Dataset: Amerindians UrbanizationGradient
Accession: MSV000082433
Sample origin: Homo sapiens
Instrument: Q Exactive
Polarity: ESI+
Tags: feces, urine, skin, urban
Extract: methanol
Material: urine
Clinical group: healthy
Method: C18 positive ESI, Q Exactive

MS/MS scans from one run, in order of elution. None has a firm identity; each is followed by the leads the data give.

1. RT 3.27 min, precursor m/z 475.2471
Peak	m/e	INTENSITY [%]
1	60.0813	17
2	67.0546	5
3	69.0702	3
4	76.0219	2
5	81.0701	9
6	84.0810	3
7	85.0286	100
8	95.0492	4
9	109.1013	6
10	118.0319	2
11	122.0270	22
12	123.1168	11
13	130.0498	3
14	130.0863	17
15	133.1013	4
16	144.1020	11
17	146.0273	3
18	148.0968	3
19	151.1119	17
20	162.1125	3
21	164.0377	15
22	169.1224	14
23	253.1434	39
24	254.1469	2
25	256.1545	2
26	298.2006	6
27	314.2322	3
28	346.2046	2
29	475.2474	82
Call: C22H39N2O7S+; most likely C22H38N2O7S as [M+H]+. No structure assigned. Confidence 0.79.
Possible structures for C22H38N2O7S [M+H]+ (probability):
CCCCCC=CC(CC(=O)OC(CC(=O)[O-])C[N+](C)(C)C)SCC(NC(C)=O)C(=O)O (in silico) 0.15
something else 0.85
Peaks:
475.2474: C22H39N2O7S+ (precursor)
298.2006: C16H28NO4+
253.1434: C14H21O4+
169.1224: C10H17O2+
164.0377: C5H10NO3S+
151.1119: C10H15O+
144.1020: C7H14NO2+
133.1013: C10H13+
130.0863: C6H12NO2+
123.1168: C9H15+
122.0270: C3H8NO2S+
109.1013: C8H13+
85.0286: C4H5O2+
81.0701: C6H9+
67.0546: C5H7+
60.0813: C3H10N+

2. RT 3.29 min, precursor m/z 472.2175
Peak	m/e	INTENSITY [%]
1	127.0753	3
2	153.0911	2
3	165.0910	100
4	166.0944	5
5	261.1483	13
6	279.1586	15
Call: [M+NH4]+ of C22H30O10; probably alpha-CEHC glucuronide, Cc1c(C)c2c(c(C)c1OC1OC(C(=O)O)C(O)C(O)C1O)CCC(C)(CCC(=O)O)O2 or a near isomer. Confidence 0.86.
Possible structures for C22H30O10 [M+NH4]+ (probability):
alpha-CEHC glucuronide, Cc1c(C)c2c(c(C)c1OC1OC(C(=O)O)C(O)C(O)C1O)CCC(C)(CCC(=O)O)O2 0.36
something else 0.64
Peaks:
279.1586: C16H23O4+
261.1483: C16H21O3+
165.0910: C10H13O2+

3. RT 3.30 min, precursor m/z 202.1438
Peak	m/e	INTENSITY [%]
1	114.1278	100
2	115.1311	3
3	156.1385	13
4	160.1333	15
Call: Likely N-Acetylaminooctanoic acid, CCCCCCC(NC(C)=O)C(=O)O (C10H19NO3, [M+H]+). Confidence 0.73.
Possible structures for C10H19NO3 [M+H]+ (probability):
N-Acetylaminooctanoic acid, CCCCCCC(NC(C)=O)C(=O)O 0.73
something else 0.27
Peaks:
160.1333: C8H18NO2+
156.1385: C9H18NO+
114.1278: C7H16N+

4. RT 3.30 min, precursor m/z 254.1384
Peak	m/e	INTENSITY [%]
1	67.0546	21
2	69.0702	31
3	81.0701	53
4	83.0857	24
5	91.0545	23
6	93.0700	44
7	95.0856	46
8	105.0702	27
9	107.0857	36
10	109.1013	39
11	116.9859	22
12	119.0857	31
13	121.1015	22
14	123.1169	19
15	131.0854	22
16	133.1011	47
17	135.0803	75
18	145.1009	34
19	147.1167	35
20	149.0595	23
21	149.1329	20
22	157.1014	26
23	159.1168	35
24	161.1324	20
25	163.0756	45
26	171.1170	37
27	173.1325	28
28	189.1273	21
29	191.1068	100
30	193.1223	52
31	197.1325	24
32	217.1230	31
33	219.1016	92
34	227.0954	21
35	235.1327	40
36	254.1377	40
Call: Best ion formula, uncertain: C13H20NO4+. Confidence 0.50.
Peaks:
254.1377: C13H20NO4+ (precursor)
219.1016: C13H15O3+
193.1223: C12H17O2+
191.1068: C12H15O2+
163.0756: C10H11O2+
161.1324: C12H17+
159.1168: C12H15+
157.1014: C12H13+
149.1329: C11H17+
149.0595: C9H9O2+
147.1167: C11H15+
145.1009: C11H13+
135.0803: C9H11O+
133.1011: C10H13+
131.0854: C10H11+
123.1169: C9H15+
121.1015: C9H13+
119.0857: C9H11+
109.1013: C8H13+
107.0857: C8H11+
105.0702: C8H9+
95.0856: C7H11+
93.0700: C7H9+
91.0545: C7H7+
83.0857: C6H11+
81.0701: C6H9+
69.0702: C5H9+
67.0546: C5H7+

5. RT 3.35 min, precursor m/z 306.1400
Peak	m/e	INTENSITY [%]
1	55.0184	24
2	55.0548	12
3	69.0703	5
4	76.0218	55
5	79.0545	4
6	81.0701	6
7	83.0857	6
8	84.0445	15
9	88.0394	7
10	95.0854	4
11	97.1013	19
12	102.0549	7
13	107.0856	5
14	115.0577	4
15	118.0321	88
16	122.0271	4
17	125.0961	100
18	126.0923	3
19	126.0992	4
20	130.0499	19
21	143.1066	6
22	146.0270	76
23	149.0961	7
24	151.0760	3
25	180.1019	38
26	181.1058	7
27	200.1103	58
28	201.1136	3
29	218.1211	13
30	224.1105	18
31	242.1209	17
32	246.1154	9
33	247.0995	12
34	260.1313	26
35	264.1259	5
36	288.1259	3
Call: By mass alone: 102.0549 C4H8NO2+, 97.1013 C7H13+, 88.0394 C3H6NO2+, 84.0445 C4H6NO+, 83.0857 C6H11+, 81.0701 C6H9+, 69.0703 C5H9+, 55.0548 C4H7+, 55.0184 C3H3O+. Possible markers: 84.0445 (glutamate or glutamine fragment).

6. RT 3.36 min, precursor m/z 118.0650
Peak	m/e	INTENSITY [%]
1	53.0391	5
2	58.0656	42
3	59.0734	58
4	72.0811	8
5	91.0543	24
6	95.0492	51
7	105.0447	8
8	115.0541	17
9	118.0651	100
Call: Ion formula C8H8N+; adduct and structure open.

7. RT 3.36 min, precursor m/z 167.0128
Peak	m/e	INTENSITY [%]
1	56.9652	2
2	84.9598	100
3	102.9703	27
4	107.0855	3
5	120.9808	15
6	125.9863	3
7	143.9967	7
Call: Likely inorganic or metal-containing ion. Confidence 0.80.

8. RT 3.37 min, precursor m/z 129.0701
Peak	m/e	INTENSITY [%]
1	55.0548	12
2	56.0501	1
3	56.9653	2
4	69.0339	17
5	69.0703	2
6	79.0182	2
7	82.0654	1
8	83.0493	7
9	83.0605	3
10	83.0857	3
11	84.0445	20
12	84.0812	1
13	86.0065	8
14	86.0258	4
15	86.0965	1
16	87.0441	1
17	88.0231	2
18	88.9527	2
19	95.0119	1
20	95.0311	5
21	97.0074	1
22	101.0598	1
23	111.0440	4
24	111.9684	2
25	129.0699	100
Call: Best ion formula, uncertain: C10H9+.

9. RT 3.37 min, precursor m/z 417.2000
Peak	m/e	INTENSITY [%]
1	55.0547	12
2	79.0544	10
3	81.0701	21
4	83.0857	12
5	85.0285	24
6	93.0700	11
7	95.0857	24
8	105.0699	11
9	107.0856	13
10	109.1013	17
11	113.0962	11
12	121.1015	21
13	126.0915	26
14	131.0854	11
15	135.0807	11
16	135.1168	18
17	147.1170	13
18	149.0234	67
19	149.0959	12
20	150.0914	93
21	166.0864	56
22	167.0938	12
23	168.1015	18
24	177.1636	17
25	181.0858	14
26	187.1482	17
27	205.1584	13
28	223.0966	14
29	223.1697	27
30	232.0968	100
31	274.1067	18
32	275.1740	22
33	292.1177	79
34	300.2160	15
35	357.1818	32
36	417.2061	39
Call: Best ion formula, uncertain: C22H29N2O6+. A better scan would help confirm this. Confidence 0.76.
Peaks:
417.2061: C22H29N2O6+ (precursor)
357.1818: C20H25N2O4+
292.1177: C15H18NO5+
274.1067: C15H16NO4+
232.0968: C13H14NO3+
223.1697: C14H23O2+
223.0966: C12H15O4+
205.1584: C14H21O+
187.1482: C14H19+
181.0858: C10H13O3+
177.1636: C13H21+
168.1015: C9H14NO2+
167.0938: C9H13NO2+•
166.0864: C9H12NO2+
150.0914: C9H12NO+
149.0959: C10H13O+
149.0234: C8H5O3+
147.1170: C11H15+
135.1168: C10H15+
135.0807: C9H11O+
131.0854: C10H11+
126.0915: C7H12NO+
121.1015: C9H13+
113.0962: C7H13O+
109.1013: C8H13+
107.0856: C8H11+
105.0699: C8H9+
95.0857: C7H11+
93.0700: C7H9+
85.0285: C4H5O2+
83.0857: C6H11+
81.0701: C6H9+
79.0544: C6H7+
55.0547: C4H7+

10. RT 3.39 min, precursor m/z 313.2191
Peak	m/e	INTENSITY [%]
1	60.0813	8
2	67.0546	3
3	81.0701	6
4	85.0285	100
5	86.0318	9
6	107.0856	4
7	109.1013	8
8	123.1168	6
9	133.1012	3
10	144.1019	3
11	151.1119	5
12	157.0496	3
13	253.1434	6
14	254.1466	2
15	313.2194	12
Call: By mass alone: 151.1119 C10H15O+, 123.1168 C9H15+, 109.1013 C8H13+, 85.0285 C4H5O2+, 81.0701 C6H9+, 60.0813 C3H10N+. Possible markers: 85.0285 (the acylcarnitine marker).

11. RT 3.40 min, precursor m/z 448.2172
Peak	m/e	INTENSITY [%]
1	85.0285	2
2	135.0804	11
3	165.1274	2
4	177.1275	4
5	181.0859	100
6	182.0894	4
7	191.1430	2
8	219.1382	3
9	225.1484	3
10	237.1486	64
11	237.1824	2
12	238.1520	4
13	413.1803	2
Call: Best ion formula, uncertain: C20H34NO10+. Confidence 0.57.
Peaks:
237.1486: C14H21O3+
181.0859: C10H13O3+
135.0804: C9H11O+

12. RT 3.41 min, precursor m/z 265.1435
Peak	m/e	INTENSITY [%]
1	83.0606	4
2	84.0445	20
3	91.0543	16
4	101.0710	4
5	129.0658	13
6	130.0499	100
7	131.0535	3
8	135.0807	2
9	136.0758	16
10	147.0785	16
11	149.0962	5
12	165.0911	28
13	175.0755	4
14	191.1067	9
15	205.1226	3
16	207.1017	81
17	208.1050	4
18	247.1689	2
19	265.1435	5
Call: Ion formula C15H21O4+; adduct and structure open. Much of the strong signal is not assigned to this ion.

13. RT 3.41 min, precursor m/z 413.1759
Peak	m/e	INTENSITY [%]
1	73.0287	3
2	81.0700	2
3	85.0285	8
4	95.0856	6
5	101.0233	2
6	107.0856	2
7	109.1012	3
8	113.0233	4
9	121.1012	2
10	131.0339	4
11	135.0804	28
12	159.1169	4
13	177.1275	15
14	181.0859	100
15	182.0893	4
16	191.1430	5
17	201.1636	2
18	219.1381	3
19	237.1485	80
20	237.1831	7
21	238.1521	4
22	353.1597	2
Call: By mass alone: 135.0804 C9H11O+, 95.0856 C7H11+, 85.0285 C4H5O2+. Candidate ion formulas, none certain: C27H25O4+, score 0.16.

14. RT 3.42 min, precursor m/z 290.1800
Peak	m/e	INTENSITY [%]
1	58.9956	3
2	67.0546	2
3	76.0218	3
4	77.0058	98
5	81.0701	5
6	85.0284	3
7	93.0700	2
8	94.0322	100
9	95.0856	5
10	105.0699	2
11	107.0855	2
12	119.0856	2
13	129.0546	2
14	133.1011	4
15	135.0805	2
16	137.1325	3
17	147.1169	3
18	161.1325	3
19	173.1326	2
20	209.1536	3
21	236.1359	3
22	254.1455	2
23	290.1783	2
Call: Best ion formula, uncertain: C14H28NO3S+. A better scan would help confirm this. Confidence 0.52.
Peaks:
290.1783: C14H28NO3S+ (precursor)
95.0856: C7H11+
94.0322: C2H8NOS+
81.0701: C6H9+
77.0058: C2H5OS+

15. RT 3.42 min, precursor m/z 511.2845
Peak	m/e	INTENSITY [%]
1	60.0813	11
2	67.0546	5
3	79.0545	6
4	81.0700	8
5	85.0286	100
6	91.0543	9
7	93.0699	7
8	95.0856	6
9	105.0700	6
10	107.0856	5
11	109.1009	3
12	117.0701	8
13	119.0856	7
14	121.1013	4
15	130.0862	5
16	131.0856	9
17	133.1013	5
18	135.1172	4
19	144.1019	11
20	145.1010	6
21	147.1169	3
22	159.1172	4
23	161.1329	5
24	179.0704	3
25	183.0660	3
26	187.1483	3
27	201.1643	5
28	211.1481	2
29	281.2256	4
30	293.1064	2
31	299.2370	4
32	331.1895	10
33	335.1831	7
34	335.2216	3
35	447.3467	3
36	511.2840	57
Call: By mass alone: 145.1010 C11H13+, 144.1019 C7H14NO2+, 133.1013 C10H13+, 131.0856 C10H11+, 130.0862 C6H12NO2+, 119.0856 C9H11+, 117.0701 C9H9+, 105.0700 C8H9+, 95.0856 C7H11+, 93.0699 C7H9+, 91.0543 C7H7+, 85.0286 C4H5O2+, 81.0700 C6H9+, 79.0545 C6H7+, 67.0546 C5H7+, 60.0813 C3H10N+. Possible markers: 85.0286 (the acylcarnitine marker). Candidate ion formulas, none certain: C26H43N2O6S+, score 0.14.
